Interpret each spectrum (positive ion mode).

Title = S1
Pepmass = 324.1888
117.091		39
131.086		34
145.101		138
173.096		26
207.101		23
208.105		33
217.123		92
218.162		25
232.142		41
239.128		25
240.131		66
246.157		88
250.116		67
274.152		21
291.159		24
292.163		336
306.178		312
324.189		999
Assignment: Ion formula probably C18H27O5+. The selected precursor is its M+1 isotope peak. Elutes at 10.0 min.

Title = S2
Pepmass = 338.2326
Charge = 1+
91.054		620 "C7H7+"
93.070		167 "C7H9+"
109.101		150 "C8H13+"
110.060		140 "C6H8NO+"
121.065		151 "C8H9O+"
122.060		176 "C7H8NO+"
137.096		143 "C9H13O+"
163.112		182 "C11H15O+"
229.123		202
246.199		140 "C17H26O+•"
257.118		224
279.159		186 "C16H23O4+ (loss of C3H9N)"
302.212		211 "C19H28NO2+ (loss of 2 H2O)"
303.196		211 "C19H27O3+ (loss of H2O + NH3)"
306.215		999
320.224		242
321.206		253 "C19H29O4+ (loss of NH3)"
338.233		781 "C19H32NO4+ precursor"
Assignment: Ion formula C19H32NO4+; adduct and structure open. (p = 0.95). Elutes at 9.7 min.

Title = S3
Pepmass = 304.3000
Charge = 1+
91.054		405 "C7H7+"
212.237		254 "C14H30N+ (loss of C7H8)"
304.300		999 "C21H38N+ precursor"
Assignment: [M]+ of C21H38N: Benzododecinium, CCCCCCCCCCCC[N+](C)(C)Cc1ccccc1, or an isomer much like it. Likely class: Benzene and substituted derivatives. (p = 0.97). Elutes at 9.7 min.
Structure candidates for C21H38N [M]+, most likely first: Benzododecinium, CCCCCCCCCCCC[N+](C)(C)Cc1ccccc1 (0.97); other (0.03)

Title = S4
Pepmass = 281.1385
88.022		95
95.086		12
101.096		11
116.053		221
133.028		17
137.096		25
148.025		67
163.039		999 "C9H7O3+"
179.107		44 "C11H15O2+"
207.066		16
207.102		12
221.154		108
235.169		10
263.164		252
Assignment: Ion C15H21O5+, likely [M+H]+ of C15H20O5; structure open. (p = 0.86). Elutes at 9.7 min.

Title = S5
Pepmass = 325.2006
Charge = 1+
83.049		14
107.049		14
111.044		94 "C6H7O2+"
115.039		41 "C5H7O3+"
125.060		23
135.044		15
141.091		26
149.096		22
153.055		161 "C8H9O3+"
163.039		25
163.112		31
177.091		18
181.050		79 "C9H9O4+"
181.122		60 "C11H17O2+"
191.107		69 "C12H15O2+"
209.117		999 "C12H17O3+"
219.102		27
237.112		118 "C13H17O4+ (loss of C5H12O)"
Assignment: Ion C18H29O5+, likely [M+H]+ of C18H28O5; structure open. (p = 0.81). Elutes at 10.0 min.

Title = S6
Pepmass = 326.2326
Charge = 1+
88.022		54
109.065		45 "C7H9O+"
111.081		109 "C7H11O+"
116.053		233
119.086		83 "C9H11+"
127.075		44 "C7H11O2+"
137.096		144 "C9H13O+"
149.060		48 "C9H9O2+"
151.039		68 "C8H7O3+"
165.091		999 "C10H13O2+"
167.034		76 "C8H7O4+"
177.055		59 "C10H9O3+"
179.107		380 "C11H15O2+"
193.123		137 "C12H17O2+"
207.102		461
225.112		92 "C12H17O4+"
309.171		91
326.233		73 "C18H32NO4+ precursor"
Assignment: Ion C18H32NO4+, likely [M+NH4]+ of C18H28O4; structure open. (p = 0.79). Elutes at 9.7 min.

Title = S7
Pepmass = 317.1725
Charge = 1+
81.070		42 "C6H9+"
93.070		52 "C7H9+"
105.034		201 "C7H5O+"
106.037		129
107.040		41
109.101		58 "C8H13+"
111.044		77 "C6H7O2+"
115.075		44 "C6H11O2+"
121.101		58 "C9H13+"
125.096		43 "C8H13O+"
127.112		43 "C8H15O+"
149.060		729 "C9H9O2+"
150.063		674
151.065		499
235.169		144 "C15H23O2+ (loss of C2H3NaO2)"
240.167		50
261.110		233 "C13H18NaO4+ (loss of C4H8)"
317.173		999 "C17H26NaO4+ precursor"
Assignment: Ion formula probably C17H26NaO4+. This scan alone may not settle the call. (p = 0.71). Elutes at 9.8 min.

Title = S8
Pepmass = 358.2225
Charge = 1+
99.044		275 "C5H7O2+"
115.039		17
121.101		26
131.070		16
131.086		18
149.096		54 "C10H13O+"
155.034		16
155.107		33
167.107		68 "C10H15O2+"
183.102		250 "C10H15O3+"
191.106		15
197.117		17
215.128		999 "C11H19O4+"
225.113		17
253.107		40
285.133		19
295.191		30
341.198		15
Assignment: Ion formula probably C18H32NO6+. This scan alone may not settle the call. (p = 0.81). Elutes at 10.0 min.

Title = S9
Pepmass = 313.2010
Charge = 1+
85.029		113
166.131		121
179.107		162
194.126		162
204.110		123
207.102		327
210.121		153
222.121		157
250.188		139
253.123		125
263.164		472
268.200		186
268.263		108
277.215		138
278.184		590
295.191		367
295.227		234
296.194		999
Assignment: Ion formula probably C17H29O5+. Some main peaks are unassigned, so the spectrum may be mixed. Elutes at 9.9 min.

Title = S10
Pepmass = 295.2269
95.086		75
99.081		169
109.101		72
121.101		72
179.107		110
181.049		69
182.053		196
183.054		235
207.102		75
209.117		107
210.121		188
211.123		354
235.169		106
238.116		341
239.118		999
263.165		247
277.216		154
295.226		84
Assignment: Ion formula probably C18H31O3+. Some main peaks are unassigned, so the spectrum may be mixed. Elutes at 10.0 min.

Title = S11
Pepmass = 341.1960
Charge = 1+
81.070		33
85.028		56 "C4H5O2+"
95.086		35
113.023		75 "C5H5O3+"
115.039		43 "C5H7O3+"
121.101		30
127.075		29
141.091		35
145.049		58 "C6H9O4+"
165.091		28
179.107		39
197.154		156 "C12H21O2+"
207.102		999 "C12H15O3+"
235.097		485
253.107		132 "C13H17O5+ (loss of C5H12O)"
267.123		315 "C14H19O5+ (loss of C4H10O)"
296.295		598
306.178		120
Assignment: Ion formula probably C18H29O6+. This ion alone may not settle the call. (p = 0.87). Elutes at 9.8 min.

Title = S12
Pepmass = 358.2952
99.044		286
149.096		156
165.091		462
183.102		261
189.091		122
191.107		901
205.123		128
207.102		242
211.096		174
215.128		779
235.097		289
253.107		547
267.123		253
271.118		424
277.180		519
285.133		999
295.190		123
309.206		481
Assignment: Ion formula C20H40NO4+; adduct and structure open. This scan alone may not settle the call. Some main peaks are unassigned, so the spectrum may be mixed. Elutes at 10.0 min.

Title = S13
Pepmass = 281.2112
87.044		77 "C4H7O2+"
95.086		82 "C7H11+"
109.101		69 "C8H13+"
115.039		673 "C5H7O3+"
116.053		68
119.086		116 "C9H11+"
133.101		140 "C10H13+"
137.096		86 "C9H13O+"
147.117		88 "C11H15+"
151.112		127 "C10H15O+"
163.039		95
179.107		195 "C11H15O2+"
193.122		211 "C12H17O2+ (loss of C5H12O)"
207.102		67
207.126		64
225.112		999
263.165		120
281.211		327 "C17H29O3+ precursor"
Assignment: Ion formula C17H29O3+; adduct and structure open. (p = 0.97). Elutes at 9.8 min.

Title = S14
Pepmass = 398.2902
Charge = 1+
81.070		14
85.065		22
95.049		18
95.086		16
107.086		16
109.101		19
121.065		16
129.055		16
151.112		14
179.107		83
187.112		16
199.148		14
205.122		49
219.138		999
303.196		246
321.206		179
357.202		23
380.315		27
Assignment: Ion formula C22H40NO5+; adduct and structure open. This scan alone may not settle the call. Some main peaks are unassigned, so the spectrum may be mixed. Elutes at 10.0 min.

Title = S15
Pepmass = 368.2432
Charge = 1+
91.054		278 "C7H7+"
93.070		188 "C7H9+"
95.085		171 "C7H11+"
107.086		206 "C8H11+"
109.101		168 "C8H13+"
119.086		563 "C9H11+"
123.117		252 "C9H15+"
141.128		190 "C9H17O+"
193.086		466 "C11H13O3+"
235.096		999
239.128		423 "C13H19O4+"
267.123		342 "C14H19O5+"
305.175		171 "C18H25O4+ (loss of C2H9NO)"
305.211		233 "C19H29O3+ (loss of CH5NO2)"
319.190		401 "C19H27O4+ (loss of CH7NO)"
330.317		415
333.206		270 "C20H29O4+ (loss of H2O + NH3)"
336.225		299
Assignment: Ion formula probably C20H34NO5+. (p = 0.82). Elutes at 9.9 min.
Structure candidates for C20H30O5 [M+NH4]+, most likely first: 14-deoxy-11-hydroxyandrographolide, C=C1CCC2C(C)(CO)C(O)CCC2(C)C1C(O)CC1=CCOC1=O (0.10); CC12CCC3C(C)(CO)C(O)CCC3(C)C1CC(C1=CCOC1=O)O2 (0.09); C=C1CCC2C(C)(CO)C(O)CCC2(C)C1CCC1=C(O)COC1=O (0.08); other (0.73)

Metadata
Source given for the study: Ocean Environmental Samples
Mass spectrometer: Q Exactive
Run details: method: Q Exactive LC-MS
Project: 220420 PlumesBlooms EnvMetabOrbi
Keywords: Ocean
Repository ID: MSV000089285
